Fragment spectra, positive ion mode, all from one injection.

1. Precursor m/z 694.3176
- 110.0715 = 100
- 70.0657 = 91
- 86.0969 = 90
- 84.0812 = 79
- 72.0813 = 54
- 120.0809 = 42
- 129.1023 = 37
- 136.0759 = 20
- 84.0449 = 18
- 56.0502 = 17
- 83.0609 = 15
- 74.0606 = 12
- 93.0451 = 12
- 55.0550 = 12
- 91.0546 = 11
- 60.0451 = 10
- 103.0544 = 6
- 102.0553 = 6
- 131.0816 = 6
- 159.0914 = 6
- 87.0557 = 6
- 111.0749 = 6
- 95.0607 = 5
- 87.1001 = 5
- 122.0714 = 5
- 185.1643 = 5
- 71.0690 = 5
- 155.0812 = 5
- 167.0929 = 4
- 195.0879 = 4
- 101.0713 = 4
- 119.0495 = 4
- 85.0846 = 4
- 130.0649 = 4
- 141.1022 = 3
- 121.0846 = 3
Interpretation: Low-mass fragments fit 159.0914 C10H11N2+, 131.0816 C5H11N2O2+, 120.0809 C8H10N+, 110.0715 C5H8N3+, 103.0544 C8H7+, 102.0553 C4H8NO2+, 95.0607 C5H7N2+, 93.0451 C5H5N2+, 91.0546 C7H7+, 87.0557 C3H7N2O+, 86.0969 C5H12N+, 84.0812 C5H10N+, 84.0449 C4H6NO+, 83.0609 C4H7N2+, 74.0606 C3H8NO+, 72.0813 C4H10N+, 70.0657 C4H8N+, 60.0451 C2H6NO+, 56.0502 C3H6N+, 55.0550 C4H7+. Possible markers: 120.0809 (phenylalanine immonium), 110.0715 (histidine immonium), 86.0969 (leucine or isoleucine immonium). No confident formula. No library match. Elutes at 6.1 min.

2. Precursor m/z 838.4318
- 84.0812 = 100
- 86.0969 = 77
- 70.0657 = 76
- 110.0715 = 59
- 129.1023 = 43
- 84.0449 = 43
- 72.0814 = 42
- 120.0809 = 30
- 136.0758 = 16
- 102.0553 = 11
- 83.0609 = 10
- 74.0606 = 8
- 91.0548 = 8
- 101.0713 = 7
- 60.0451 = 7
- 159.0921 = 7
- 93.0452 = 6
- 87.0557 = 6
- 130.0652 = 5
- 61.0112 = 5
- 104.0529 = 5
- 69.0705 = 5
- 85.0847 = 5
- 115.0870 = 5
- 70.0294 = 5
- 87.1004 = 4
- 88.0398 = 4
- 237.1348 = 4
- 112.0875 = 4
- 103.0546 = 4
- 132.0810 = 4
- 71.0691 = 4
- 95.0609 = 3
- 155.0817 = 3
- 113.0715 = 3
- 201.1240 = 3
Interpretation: Low-mass fragments fit 159.0921 C10H11N2+, 130.0652 C9H8N+, 120.0809 C8H10N+, 110.0715 C5H8N3+, 102.0553 C4H8NO2+, 101.0713 C4H9N2O+, 93.0452 C5H5N2+, 91.0548 C7H7+, 87.0557 C3H7N2O+, 86.0969 C5H12N+, 84.0812 C5H10N+, 84.0449 C4H6NO+, 83.0609 C4H7N2+, 74.0606 C3H8NO+, 72.0814 C4H10N+, 70.0657 C4H8N+, 69.0705 C5H9+, 60.0451 C2H6NO+. Possible markers: 120.0809 (phenylalanine immonium), 110.0715 (histidine immonium), 86.0969 (leucine or isoleucine immonium). No confident formula. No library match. Elutes at 6.1 min.

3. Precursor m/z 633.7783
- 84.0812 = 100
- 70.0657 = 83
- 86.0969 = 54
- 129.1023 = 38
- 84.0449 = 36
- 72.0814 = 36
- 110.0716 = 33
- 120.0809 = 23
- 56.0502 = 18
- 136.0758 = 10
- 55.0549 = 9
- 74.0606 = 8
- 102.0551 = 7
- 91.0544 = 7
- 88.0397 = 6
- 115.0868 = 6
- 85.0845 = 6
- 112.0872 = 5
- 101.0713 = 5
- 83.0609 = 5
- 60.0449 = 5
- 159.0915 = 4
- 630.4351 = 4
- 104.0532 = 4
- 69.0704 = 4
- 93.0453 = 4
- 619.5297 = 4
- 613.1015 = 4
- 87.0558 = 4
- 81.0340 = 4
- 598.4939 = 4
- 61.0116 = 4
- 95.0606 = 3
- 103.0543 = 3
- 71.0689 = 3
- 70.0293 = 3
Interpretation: Low-mass fragments fit 120.0809 C8H10N+, 115.0868 C5H11N2O+, 112.0872 C5H10N3+, 110.0716 C5H8N3+, 102.0551 C4H8NO2+, 101.0713 C4H9N2O+, 91.0544 C7H7+, 88.0397 C3H6NO2+, 86.0969 C5H12N+, 84.0812 C5H10N+, 84.0449 C4H6NO+, 83.0609 C4H7N2+, 74.0606 C3H8NO+, 72.0814 C4H10N+, 70.0657 C4H8N+, 56.0502 C3H6N+, 55.0549 C4H7+. Possible markers: 120.0809 (phenylalanine immonium), 110.0716 (histidine immonium), 86.0969 (leucine or isoleucine immonium). No confident formula. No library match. Elutes at 6.1 min.

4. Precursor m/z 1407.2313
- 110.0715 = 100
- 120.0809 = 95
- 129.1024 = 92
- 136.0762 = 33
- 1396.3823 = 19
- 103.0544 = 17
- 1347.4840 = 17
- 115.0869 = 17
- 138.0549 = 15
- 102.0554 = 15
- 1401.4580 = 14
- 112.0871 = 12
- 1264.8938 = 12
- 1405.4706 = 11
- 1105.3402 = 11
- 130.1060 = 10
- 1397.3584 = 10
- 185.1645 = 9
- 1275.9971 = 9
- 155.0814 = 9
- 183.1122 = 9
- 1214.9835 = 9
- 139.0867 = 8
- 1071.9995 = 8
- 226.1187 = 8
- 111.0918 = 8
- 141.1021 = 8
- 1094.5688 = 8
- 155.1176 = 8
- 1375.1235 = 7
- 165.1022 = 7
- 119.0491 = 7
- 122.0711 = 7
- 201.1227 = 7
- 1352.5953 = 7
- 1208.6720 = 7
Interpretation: Low-mass fragments fit 136.0762 C8H10NO+, 122.0711 C6H8N3+, 120.0809 C8H10N+, 115.0869 C5H11N2O+, 112.0871 C5H10N3+, 111.0918 C6H11N2+, 110.0715 C5H8N3+, 103.0544 C8H7+, 102.0554 C4H8NO2+. Possible markers: 136.0762 (tyrosine immonium), 120.0809 (phenylalanine immonium), 110.0715 (histidine immonium). No confident formula. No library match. Elutes at 6.1 min.

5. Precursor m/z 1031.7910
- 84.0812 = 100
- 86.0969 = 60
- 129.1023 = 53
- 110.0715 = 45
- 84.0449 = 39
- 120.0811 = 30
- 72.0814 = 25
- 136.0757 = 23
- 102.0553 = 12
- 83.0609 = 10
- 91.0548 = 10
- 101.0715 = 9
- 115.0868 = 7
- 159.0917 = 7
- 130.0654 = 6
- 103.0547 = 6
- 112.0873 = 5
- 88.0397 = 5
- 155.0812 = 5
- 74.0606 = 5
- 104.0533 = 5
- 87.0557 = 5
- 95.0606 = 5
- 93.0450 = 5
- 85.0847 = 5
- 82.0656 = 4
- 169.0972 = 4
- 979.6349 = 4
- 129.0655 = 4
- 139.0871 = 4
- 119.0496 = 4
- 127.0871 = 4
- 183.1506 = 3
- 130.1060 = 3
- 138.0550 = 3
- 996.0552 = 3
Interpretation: Low-mass fragments fit 159.0917 C10H11N2+, 130.0654 C9H8N+, 120.0811 C8H10N+, 115.0868 C5H11N2O+, 110.0715 C5H8N3+, 103.0547 C8H7+, 102.0553 C4H8NO2+, 101.0715 C4H9N2O+, 91.0548 C7H7+, 88.0397 C3H6NO2+, 87.0557 C3H7N2O+, 86.0969 C5H12N+, 84.0812 C5H10N+, 84.0449 C4H6NO+, 83.0609 C4H7N2+, 74.0606 C3H8NO+, 72.0814 C4H10N+. Possible markers: 120.0811 (phenylalanine immonium), 110.0715 (histidine immonium), 86.0969 (leucine or isoleucine immonium). No confident formula. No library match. Elutes at 6.1 min.

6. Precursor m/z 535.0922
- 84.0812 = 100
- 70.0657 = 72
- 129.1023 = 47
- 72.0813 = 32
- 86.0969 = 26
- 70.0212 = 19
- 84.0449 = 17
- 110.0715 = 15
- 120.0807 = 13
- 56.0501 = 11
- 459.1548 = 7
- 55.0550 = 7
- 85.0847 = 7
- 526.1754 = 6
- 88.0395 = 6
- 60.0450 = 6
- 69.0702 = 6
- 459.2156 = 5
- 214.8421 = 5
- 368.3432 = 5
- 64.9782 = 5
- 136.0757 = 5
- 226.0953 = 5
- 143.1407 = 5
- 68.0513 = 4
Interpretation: Low-mass fragments fit 120.0807 C8H10N+, 110.0715 C5H8N3+, 88.0395 C3H6NO2+, 86.0969 C5H12N+, 84.0812 C5H10N+, 84.0449 C4H6NO+, 72.0813 C4H10N+, 70.0657 C4H8N+, 69.0702 C5H9+, 60.0450 C2H6NO+, 56.0501 C3H6N+, 55.0550 C4H7+. Possible markers: 86.0969 (leucine or isoleucine immonium), 84.0812 (lysine or pipecolate immonium), 84.0449 (glutamate or glutamine fragment). No confident formula. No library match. Elutes at 6.1 min.

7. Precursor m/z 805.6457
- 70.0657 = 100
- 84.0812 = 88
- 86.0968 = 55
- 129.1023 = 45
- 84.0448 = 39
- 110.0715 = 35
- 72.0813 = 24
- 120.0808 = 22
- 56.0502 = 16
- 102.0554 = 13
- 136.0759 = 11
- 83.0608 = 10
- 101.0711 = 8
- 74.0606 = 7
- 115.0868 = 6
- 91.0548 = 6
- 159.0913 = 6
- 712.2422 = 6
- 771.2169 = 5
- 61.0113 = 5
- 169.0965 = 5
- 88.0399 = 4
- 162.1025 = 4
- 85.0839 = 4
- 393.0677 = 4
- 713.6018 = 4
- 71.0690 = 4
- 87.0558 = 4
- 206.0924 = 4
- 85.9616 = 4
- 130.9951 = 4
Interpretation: Low-mass fragments fit 159.0913 C10H11N2+, 120.0808 C8H10N+, 115.0868 C5H11N2O+, 110.0715 C5H8N3+, 102.0554 C4H8NO2+, 101.0711 C4H9N2O+, 91.0548 C7H7+, 86.0968 C5H12N+, 84.0812 C5H10N+, 84.0448 C4H6NO+, 83.0608 C4H7N2+, 74.0606 C3H8NO+, 72.0813 C4H10N+, 70.0657 C4H8N+, 56.0502 C3H6N+. Possible markers: 120.0808 (phenylalanine immonium), 110.0715 (histidine immonium), 86.0968 (leucine or isoleucine immonium). No confident formula. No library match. Elutes at 6.2 min.

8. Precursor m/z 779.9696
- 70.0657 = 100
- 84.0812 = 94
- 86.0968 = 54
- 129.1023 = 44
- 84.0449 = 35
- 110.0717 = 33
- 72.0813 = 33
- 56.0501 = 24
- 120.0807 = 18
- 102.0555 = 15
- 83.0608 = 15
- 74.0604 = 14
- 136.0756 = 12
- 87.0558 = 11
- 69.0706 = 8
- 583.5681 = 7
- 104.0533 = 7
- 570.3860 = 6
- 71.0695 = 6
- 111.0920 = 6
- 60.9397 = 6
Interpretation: Low-mass fragments fit 120.0807 C8H10N+, 111.0920 C6H11N2+, 102.0555 C4H8NO2+, 87.0558 C3H7N2O+, 86.0968 C5H12N+, 84.0812 C5H10N+, 84.0449 C4H6NO+, 83.0608 C4H7N2+, 74.0604 C3H8NO+, 72.0813 C4H10N+, 70.0657 C4H8N+, 69.0706 C5H9+, 56.0501 C3H6N+. Possible markers: 120.0807 (phenylalanine immonium), 86.0968 (leucine or isoleucine immonium), 84.0812 (lysine or pipecolate immonium). No confident formula. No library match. Elutes at 6.2 min.

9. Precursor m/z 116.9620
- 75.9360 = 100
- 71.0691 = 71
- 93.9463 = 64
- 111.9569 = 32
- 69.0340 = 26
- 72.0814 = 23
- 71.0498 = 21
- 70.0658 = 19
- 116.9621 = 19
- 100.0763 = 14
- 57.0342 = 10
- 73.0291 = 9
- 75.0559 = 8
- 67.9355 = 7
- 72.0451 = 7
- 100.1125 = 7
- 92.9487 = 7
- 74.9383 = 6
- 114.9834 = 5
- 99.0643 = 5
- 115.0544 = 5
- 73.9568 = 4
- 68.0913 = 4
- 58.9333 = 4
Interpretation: No confident formula. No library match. Elutes at 7.5 min.

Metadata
Organism or sample type: Golden Syrian hamster
Mass spectrometer: Q Exactive Plus
Sample metadata: health: uninfected; treatment: no antibiotics; material: gut; method: C8 column, positive mode, Q Exactive Plus
Study: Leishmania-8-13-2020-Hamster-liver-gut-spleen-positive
